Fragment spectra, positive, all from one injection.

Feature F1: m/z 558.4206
51.895|0.02
57.034|0.12 "C3H5O+"
59.050|1.00 "C3H7O+"
89.060|0.06 "C4H9O2+"
110.014|0.03
115.076|0.03
117.091|0.44 "C6H13O2+"
133.085|0.03
175.133|0.05 "C9H19O3+"
257.164|0.03
362.783|0.03
368.841|0.03
416.487|0.03
479.163|0.04
Assignment: Tentatively PPG (9), CC(O)COC(C)COC(C)COC(C)COC(C)COC(C)COC(C)COC(C)COC(C)CO (C27H56O10, [M+NH4]+). Elutes at 25.2 min.
Structure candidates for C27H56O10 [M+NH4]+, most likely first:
- 0.58 PPG (9), CC(O)COC(C)COC(C)COC(C)COC(C)COC(C)COC(C)COC(C)COC(C)CO
- 0.42 something else

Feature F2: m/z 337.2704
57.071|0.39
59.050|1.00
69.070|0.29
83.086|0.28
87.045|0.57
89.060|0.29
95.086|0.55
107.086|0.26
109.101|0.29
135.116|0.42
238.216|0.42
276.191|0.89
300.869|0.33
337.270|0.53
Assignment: Small ions: 109.101 C8H13+, 107.086 C8H11+, 95.086 C7H11+, 89.060 C4H9O2+, 87.045 C4H7O2+, 83.086 C6H11+, 69.070 C5H9+. Elutes at 25.2 min.

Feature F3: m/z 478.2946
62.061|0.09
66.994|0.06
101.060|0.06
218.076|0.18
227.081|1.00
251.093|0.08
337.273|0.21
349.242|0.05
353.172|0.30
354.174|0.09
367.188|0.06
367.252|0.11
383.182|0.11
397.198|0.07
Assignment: Small ions: 101.060 C5H9O2+. Elutes at 25.3 min.

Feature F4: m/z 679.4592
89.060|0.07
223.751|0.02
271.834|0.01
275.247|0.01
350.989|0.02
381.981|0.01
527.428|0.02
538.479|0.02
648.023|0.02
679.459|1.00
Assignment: The ion is C33H68NaO12+. Another ion of the same compound would help confirm this. Elutes at 25.3 min.

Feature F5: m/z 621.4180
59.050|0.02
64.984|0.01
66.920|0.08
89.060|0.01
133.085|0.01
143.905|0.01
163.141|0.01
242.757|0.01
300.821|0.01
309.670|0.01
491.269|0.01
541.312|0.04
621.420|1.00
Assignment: The ion is C30H62NaO11+. Another ion of the same compound would help confirm this. Elutes at 25.3 min.

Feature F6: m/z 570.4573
57.071|0.03
59.050|0.10 "C3H7O+"
71.086|0.03
73.065|0.02
85.102|0.03
87.045|0.09 "C4H7O2+"
89.060|1.00 "C4H9O2+"
101.060|0.10 "C5H9O2+"
104.107|0.03
117.091|0.02
133.086|0.56 "C6H13O3+"
177.112|0.14
Assignment: Ion formula probably C29H64NO9+. Elutes at 25.3 min.
Structure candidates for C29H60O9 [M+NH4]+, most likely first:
- 0.13 CCCCCCCCCCCCCOCCOCCOCCOCCOCCOCCOCCOCCO
- 0.04 CCCCCCCCCCCCOCC(C)OCCOCCOCCOCCOCCOCCOCCO
- 0.83 something else

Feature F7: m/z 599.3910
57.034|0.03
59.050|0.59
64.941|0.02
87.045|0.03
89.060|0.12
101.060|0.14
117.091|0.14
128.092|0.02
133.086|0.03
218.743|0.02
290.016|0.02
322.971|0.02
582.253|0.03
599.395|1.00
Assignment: Small ions: 133.086 C6H13O3+, 117.091 C6H13O2+, 101.060 C5H9O2+, 89.060 C4H9O2+, 87.045 C4H7O2+. Elutes at 25.3 min.

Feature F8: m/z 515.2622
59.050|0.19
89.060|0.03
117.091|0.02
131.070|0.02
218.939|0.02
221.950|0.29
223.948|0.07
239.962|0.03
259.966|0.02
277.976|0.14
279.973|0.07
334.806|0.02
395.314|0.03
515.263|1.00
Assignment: Small ions: 117.091 C6H13O2+, 89.060 C4H9O2+. Elutes at 25.5 min.

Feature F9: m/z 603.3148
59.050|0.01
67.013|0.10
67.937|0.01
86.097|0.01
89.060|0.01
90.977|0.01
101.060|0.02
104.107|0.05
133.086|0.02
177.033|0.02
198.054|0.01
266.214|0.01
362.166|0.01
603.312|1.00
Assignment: Small ions: 104.107 C5H14NO+, 101.060 C5H9O2+, 89.060 C4H9O2+, 86.097 C5H12N+, 59.050 C3H7O+. Elutes at 25.5 min.

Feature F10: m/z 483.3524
57.034|0.11 "C3H5O+"
59.050|1.00 "C3H7O+"
71.086|0.04
89.060|0.20 "C4H9O2+"
101.060|0.22 "C5H9O2+"
104.108|0.02
115.075|0.04 "C6H11O2+"
117.091|0.24 "C6H13O2+"
133.086|0.14 "C6H13O3+"
175.133|0.02
177.113|0.04
283.175|0.02
311.257|0.03
Assignment: [M+H]+ of C24H50O9; probably PPG (8), CC(O)COC(C)COC(C)COC(C)COC(C)COC(C)COC(C)COC(C)CO or a near isomer. Likely class: Organooxygen compounds. Elutes at 25.5 min.
Structure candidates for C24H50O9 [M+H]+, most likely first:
- 0.25 PPG (8), CC(O)COC(C)COC(C)COC(C)COC(C)COC(C)COC(C)COC(C)CO
- 0.12 CC(O)COC(C)COC(C)COC(C)COCC(C)OCC(C)OCC(C)OCC(C)O
- 0.63 something else

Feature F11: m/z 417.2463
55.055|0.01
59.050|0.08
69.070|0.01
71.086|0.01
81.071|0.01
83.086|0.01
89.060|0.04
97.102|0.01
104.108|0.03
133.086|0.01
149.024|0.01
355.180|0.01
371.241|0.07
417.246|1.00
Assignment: Mass differences fit CH2O2 to 371.241. Small ions: 133.086 C6H13O3+, 104.108 C5H14NO+, 97.102 C7H13+, 89.060 C4H9O2+, 83.086 C6H11+, 81.071 C6H9+, 71.086 C5H11+, 69.070 C5H9+. Elutes at 25.6 min.

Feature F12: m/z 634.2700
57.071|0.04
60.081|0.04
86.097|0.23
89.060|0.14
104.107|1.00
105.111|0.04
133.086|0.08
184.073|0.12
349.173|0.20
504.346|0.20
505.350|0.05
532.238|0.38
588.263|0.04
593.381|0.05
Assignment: Small ions: 133.086 C6H13O3+, 104.107 C5H14NO+, 89.060 C4H9O2+, 86.097 C5H12N+. Elutes at 25.6 min.

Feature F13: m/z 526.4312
57.071|0.06 "C4H9+"
59.050|0.05 "C3H7O+"
87.045|0.04 "C4H7O2+"
89.060|1.00
101.060|0.37 "C5H9O2+"
104.107|0.07
120.966|0.17
133.086|0.80
164.009|0.05
177.112|0.18
184.073|0.05
363.290|0.07
364.779|0.04
483.246|0.05
Assignment: Ion formula probably C27H60NO8+. Elutes at 25.6 min.

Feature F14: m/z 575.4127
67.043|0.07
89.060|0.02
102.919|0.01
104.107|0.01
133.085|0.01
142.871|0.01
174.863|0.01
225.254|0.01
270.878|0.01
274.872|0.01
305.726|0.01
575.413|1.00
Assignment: Ion formula probably C29H60NaO9+. Another ion of the same compound would help confirm this. Elutes at 25.6 min.

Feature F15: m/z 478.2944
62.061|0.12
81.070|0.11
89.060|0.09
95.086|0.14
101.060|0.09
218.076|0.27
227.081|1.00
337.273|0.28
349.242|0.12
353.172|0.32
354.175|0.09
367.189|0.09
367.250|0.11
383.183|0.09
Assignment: Small ions: 101.060 C5H9O2+, 95.086 C7H11+, 89.060 C4H9O2+, 81.070 C6H9+, 62.061 C2H8NO+. Elutes at 25.6 min.

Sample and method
Organism: Bathymodiolus brooksi
Instrument: Q Exactive
Preparation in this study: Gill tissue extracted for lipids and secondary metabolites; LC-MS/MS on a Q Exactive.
Sample: material: gill tissue
Project: Bathymodiolus comp
Tags: metabolomics
Accession: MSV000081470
